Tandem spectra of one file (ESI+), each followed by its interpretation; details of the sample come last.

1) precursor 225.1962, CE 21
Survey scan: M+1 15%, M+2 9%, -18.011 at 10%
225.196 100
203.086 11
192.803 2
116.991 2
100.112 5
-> Tentative composition C13H25N2O+. It comes off at 23.6 min.

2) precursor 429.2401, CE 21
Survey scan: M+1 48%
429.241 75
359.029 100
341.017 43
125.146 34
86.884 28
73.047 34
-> Reads as siloxane background ion. A better scan would help confirm this. It comes off at 23.6 min.

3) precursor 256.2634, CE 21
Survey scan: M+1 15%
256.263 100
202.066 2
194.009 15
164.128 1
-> Tentative composition C16H34NO+. It comes off at 23.6 min.

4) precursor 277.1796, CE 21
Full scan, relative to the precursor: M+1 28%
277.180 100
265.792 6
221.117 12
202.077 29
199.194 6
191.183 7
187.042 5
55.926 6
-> Composition C17H25O3+; not identified further. A better scan would help confirm this. It comes off at 23.6 min.

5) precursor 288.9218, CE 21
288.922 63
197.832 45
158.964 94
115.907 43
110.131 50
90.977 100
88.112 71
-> Reads as inorganic or metal-containing ion. It comes off at 23.6 min.

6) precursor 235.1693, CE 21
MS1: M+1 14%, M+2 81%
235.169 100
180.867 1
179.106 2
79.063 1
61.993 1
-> Tentative composition C15H23O2+. It comes off at 23.6 min.

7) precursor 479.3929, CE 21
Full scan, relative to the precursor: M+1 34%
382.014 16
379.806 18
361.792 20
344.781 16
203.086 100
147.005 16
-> Tentative composition C29H52NO4+. The selected precursor is its M+1 isotope peak. It comes off at 23.6 min.

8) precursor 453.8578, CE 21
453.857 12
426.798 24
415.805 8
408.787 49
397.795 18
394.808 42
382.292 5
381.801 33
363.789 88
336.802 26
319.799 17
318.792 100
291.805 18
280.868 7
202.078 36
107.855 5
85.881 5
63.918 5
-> Reads as inorganic or metal-containing ion. The spectrum may be mixed. It comes off at 23.6 min.

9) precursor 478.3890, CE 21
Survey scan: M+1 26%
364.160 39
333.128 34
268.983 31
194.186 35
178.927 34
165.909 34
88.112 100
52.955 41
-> Tentative composition C29H52NO4+. Some main peaks are unassigned, so the spectrum may be mixed. It comes off at 23.6 min.

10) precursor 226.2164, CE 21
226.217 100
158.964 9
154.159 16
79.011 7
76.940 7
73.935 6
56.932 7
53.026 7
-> Tentative composition C14H28NO+. A better scan would help confirm this. The spectrum may be mixed. It comes off at 23.6 min.

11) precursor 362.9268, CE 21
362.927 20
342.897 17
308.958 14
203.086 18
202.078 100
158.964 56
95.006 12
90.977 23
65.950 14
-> Likely salt cluster ion: C5H5O10Na6+. It comes off at 23.6 min.

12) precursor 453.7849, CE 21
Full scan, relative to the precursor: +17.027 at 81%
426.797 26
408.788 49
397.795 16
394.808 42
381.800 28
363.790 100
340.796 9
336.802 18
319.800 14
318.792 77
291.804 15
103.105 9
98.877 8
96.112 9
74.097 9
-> Reads as inorganic or metal-containing ion. It comes off at 23.6 min.

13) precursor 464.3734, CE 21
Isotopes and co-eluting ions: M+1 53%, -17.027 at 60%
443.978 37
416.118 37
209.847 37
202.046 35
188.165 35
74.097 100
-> Tentative composition C28H50NO4+. Some main peaks are unassigned, so the spectrum may be mixed. It comes off at 23.6 min.

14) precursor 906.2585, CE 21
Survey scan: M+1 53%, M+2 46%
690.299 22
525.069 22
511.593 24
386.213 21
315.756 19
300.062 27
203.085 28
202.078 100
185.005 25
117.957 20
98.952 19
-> Reads as siloxane background ion. A better scan would help confirm this. It comes off at 23.6 min.

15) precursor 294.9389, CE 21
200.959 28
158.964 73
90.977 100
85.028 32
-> Reads as inorganic or metal-containing ion. It comes off at 23.6 min.

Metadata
Organism: Homo sapiens; human cytomegalovirus
Instrument: Thermo Orbitrap Exploris 240
Sample metadata: time: 72 hours post infection; dose: 100 ug/mL; strain: primary human foreskin fibroblasts (HFF); material: cultured primary fibroblast cells; method: positive mode, reversed phase C18; treatment: HCMV infection with phosphonoacetic acid
Study: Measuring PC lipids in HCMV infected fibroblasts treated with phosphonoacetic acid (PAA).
